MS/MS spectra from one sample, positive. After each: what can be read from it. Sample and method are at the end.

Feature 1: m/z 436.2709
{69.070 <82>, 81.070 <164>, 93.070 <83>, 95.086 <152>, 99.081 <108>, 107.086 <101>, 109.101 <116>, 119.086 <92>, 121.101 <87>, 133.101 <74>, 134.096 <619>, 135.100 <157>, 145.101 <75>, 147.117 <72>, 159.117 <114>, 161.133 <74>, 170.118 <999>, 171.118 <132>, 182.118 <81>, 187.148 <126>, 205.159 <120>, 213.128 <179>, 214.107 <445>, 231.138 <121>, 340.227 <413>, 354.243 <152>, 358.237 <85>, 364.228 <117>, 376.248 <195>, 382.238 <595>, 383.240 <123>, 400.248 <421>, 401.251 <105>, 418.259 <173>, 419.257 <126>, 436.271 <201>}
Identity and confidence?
Assigned ions: 382.238 C24H32NO3+, 214.107 C10H16NO4+, 170.118 C9H16NO2+, 134.096 C9H12N+. Likely formula C24H37NO6 ([M+H]+, ion C24H38NO6+). Elutes at 5.6 min.

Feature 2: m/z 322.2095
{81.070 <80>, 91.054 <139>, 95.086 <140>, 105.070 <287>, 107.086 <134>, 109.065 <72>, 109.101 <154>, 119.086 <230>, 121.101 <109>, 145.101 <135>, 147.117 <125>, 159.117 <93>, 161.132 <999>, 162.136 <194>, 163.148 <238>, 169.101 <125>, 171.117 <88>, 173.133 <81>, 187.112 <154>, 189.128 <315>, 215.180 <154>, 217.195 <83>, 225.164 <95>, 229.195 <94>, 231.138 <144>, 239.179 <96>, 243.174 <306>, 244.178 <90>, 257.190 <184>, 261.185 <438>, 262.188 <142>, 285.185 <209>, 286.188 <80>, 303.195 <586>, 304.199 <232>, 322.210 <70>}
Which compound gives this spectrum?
Low-mass fragments fit 163.148 C12H19+, 119.086 C9H11+, 109.101 C8H13+, 105.070 C8H9+, 95.086 C7H11+. Elutes at 6.1 min.

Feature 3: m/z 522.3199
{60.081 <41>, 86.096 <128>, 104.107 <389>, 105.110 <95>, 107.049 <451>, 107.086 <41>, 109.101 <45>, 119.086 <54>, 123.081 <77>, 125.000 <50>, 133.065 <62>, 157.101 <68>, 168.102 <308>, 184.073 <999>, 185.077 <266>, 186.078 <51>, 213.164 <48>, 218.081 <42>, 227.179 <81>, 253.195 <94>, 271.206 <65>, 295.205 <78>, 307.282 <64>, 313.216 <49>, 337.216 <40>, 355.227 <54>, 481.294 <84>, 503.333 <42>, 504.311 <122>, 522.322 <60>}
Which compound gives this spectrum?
Formula candidates: C32H44NO5+ (score 0.44, explains 83%). Losses from the precursor: H2O to 504.311. Low-mass fragments fit 157.101 C12H13+, 123.081 C8H11O+, 107.049 C7H7O+, 104.107 C5H14NO+, 86.096 C5H12N+. Often a marker: 104.107 (choline); isomers are possible. Elutes at 6.3 min.

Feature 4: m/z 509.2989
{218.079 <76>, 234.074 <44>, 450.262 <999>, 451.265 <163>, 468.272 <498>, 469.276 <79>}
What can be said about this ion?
Ion formula probably C28H42N2NaO5+. This ion alone may not settle the call. Elutes at 6.4 min.

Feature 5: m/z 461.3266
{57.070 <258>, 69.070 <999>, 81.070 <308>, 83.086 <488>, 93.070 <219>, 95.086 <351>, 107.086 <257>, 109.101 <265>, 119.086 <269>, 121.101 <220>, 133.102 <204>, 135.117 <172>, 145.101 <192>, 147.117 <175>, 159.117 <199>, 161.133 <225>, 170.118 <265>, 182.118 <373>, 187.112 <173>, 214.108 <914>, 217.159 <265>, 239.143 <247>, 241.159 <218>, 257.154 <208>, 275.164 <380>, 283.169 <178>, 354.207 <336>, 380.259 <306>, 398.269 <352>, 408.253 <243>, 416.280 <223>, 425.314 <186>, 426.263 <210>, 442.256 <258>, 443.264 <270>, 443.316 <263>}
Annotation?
Fragment formulas: 275.164 C17H23O3+, 83.086 C6H11+, 69.070 C5H9+. Ion formula probably C28H45O5+. Elutes at 6.4 min.

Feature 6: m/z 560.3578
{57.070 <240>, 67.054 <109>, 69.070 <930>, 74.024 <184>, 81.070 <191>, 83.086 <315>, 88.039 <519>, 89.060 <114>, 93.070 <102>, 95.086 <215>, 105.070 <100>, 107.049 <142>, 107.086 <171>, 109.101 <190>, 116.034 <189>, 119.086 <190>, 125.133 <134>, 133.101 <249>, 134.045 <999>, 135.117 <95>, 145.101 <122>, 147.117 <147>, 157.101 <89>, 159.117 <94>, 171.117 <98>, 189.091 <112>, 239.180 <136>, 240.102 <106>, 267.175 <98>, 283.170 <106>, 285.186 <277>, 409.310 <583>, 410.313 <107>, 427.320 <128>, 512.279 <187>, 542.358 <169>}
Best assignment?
Likely formula C32H49NO7 ([M+H]+, ion C32H50NO7+). A better scan would help confirm this. Elutes at 6.8 min.

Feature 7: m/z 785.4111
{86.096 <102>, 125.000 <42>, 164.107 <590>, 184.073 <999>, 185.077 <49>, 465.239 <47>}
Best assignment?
Low-mass fragments fit 164.107 C10H14NO+, 86.096 C5H12N+. Elutes at 6.8 min.

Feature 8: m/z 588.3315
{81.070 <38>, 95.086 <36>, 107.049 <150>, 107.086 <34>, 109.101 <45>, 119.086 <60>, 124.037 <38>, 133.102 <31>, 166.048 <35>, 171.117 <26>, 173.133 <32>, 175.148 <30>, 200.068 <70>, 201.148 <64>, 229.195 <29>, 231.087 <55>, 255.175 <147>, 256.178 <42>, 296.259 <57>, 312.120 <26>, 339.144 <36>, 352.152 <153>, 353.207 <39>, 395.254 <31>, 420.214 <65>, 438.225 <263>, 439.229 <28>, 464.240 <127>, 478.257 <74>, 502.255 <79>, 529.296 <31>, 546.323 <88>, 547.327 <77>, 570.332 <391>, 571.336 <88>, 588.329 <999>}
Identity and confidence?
Losses from the precursor: C2H2O to 546.323. Low-mass fragments fit 119.086 C9H11+, 109.101 C8H13+, 107.049 C7H7O+, 95.086 C7H11+, 81.070 C6H9+. Elutes at 7.0 min.

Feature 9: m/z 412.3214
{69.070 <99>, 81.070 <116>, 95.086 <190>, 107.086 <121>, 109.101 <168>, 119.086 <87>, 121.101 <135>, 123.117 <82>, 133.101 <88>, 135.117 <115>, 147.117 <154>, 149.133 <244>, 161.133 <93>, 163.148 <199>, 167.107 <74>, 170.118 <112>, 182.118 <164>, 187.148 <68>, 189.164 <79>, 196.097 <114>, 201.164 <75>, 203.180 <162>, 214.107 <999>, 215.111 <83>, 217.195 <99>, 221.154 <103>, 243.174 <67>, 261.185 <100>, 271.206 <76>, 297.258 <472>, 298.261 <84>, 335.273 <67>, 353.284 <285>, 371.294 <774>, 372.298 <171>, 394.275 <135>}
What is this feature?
Ion formula probably C27H42NO2+. This ion alone may not settle the call. Elutes at 7.4 min.

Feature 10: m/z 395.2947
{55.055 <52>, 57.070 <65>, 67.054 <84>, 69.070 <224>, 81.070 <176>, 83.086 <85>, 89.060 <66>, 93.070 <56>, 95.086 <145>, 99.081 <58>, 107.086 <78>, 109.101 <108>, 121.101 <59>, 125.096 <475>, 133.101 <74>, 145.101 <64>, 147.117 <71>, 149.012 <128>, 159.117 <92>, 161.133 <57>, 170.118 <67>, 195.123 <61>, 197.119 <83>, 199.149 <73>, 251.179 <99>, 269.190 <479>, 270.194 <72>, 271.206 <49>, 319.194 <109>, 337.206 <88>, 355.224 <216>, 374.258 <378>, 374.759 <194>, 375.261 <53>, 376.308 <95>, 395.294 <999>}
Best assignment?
Low-mass fragments fit 125.096 C8H13O+, 109.101 C8H13+, 95.086 C7H11+, 81.070 C6H9+, 69.070 C5H9+. Elutes at 7.6 min.

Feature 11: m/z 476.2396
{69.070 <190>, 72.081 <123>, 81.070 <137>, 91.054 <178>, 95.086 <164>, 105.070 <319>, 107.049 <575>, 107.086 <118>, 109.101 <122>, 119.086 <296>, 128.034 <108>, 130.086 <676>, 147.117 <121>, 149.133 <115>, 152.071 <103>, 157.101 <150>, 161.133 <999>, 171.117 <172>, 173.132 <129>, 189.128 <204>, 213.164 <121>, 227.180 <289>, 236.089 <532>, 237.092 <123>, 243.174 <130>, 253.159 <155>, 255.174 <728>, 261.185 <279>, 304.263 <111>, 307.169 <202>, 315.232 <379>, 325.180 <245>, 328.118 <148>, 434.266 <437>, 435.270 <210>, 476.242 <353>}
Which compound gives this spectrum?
Ion formula probably C24H34N3O7+. This ion alone may not settle the call. Elutes at 8.0 min.

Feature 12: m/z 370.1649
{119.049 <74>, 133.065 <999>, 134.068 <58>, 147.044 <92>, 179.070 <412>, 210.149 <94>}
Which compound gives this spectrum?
Fragment formulas: 179.070 C10H11O3+, 147.044 C9H7O2+, 133.065 C9H9O+. Ion formula probably C21H24NO5+. Elutes at 8.2 min.

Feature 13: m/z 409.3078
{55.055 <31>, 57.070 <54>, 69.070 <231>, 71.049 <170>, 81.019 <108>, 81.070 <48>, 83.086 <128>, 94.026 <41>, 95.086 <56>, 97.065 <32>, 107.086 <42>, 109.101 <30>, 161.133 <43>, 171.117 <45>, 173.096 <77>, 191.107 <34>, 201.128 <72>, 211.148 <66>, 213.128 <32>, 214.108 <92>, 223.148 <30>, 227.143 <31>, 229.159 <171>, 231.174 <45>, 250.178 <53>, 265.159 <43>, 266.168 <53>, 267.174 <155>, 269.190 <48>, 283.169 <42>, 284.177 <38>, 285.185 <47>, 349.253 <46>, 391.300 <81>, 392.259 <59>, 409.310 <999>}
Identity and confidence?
Low-mass fragments fit 95.086 C7H11+, 83.086 C6H11+, 71.049 C4H7O+, 69.070 C5H9+, 57.070 C4H9+. Elutes at 8.3 min.

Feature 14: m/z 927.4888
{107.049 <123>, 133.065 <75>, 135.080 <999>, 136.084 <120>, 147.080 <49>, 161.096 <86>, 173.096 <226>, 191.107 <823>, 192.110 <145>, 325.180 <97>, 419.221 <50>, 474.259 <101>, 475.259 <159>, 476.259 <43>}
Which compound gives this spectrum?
Tentatively CC(C)(c1ccc(OCC(O)COc2ccc(C(C)(C)c3ccc(OCC4CO4)cc3)cc2)cc1)c1ccc(OCC(O)COc2ccc(C(C)(C)c3ccc(OCC4CO4)cc3)cc2)cc1 (C57H64O10, [M+NH4]+). Class: Benzene and substituted derivatives. The selected precursor is its M+1 isotope peak. Elutes at 8.3 min.

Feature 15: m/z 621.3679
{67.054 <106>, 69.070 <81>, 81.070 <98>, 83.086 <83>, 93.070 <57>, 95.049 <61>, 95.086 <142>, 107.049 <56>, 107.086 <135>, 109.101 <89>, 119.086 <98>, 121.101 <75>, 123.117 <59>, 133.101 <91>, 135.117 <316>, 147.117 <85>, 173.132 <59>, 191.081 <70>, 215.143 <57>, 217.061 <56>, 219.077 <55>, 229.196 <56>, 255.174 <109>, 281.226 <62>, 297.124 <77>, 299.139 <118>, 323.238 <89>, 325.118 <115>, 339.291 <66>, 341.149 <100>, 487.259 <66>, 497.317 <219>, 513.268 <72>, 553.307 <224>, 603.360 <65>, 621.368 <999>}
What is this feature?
Formula candidates: C40H49N2O4+ (score 0.19, explains 100%). Losses from the precursor: C5H8 to 553.307. Low-mass fragments fit 135.117 C10H15+, 107.086 C8H11+, 95.086 C7H11+, 81.070 C6H9+, 67.054 C5H7+. Elutes at 10.6 min.

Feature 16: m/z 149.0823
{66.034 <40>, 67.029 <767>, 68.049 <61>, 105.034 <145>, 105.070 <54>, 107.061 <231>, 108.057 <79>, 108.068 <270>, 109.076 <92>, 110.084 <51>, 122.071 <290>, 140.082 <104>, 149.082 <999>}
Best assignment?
Fragment formulas: 122.071 C6H8N3+, 109.076 C6H9N2+, 107.061 C6H7N2+, 67.029 C3H3N2+. Likely formula C7H8N4 ([M+H]+, ion C7H9N4+). Elutes at 12.0 min.
Ranked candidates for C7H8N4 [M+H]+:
  (4,6-Dimethylpyrimidin-2-yl)cyanamide, Cc1cc(C)nc(NC#N)n1 0.18
  (2,6-dimethylpyrimidin-4-yl)cyanamide, Cc1cc(NC#N)nc(C)n1 0.10
  5,7-dimethyl-[1,2,4]triazolo[1,5-a]pyrimidine, Cc1cc(C)n2ncnc2n1 0.06
  none of these 0.66

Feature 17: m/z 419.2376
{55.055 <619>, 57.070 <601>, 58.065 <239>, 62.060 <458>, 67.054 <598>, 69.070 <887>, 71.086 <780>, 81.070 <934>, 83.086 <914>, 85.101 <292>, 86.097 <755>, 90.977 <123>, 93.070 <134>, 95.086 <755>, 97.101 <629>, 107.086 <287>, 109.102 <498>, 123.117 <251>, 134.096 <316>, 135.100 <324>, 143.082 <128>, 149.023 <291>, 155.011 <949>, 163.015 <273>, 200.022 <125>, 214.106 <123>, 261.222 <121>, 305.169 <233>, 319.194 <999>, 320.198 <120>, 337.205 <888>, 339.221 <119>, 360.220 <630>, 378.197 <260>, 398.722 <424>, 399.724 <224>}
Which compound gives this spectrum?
Low-mass fragments fit 86.097 C5H12N+, 83.086 C6H11+, 81.070 C6H9+, 71.086 C5H11+, 69.070 C5H9+. Often a marker: 86.097 (leucine or isoleucine immonium); isomers are possible. Elutes at 12.2 min.

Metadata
Species: Alternaria
Mass spectrometer: Q Exactive
Extract: ethyl acetate
Material: fungal culture extract
Time: 3 weeks
Method: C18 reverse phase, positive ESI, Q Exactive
Title: Chemical and Genetic Fungal Diversity
Keywords: LCMS, ALTERNARIA
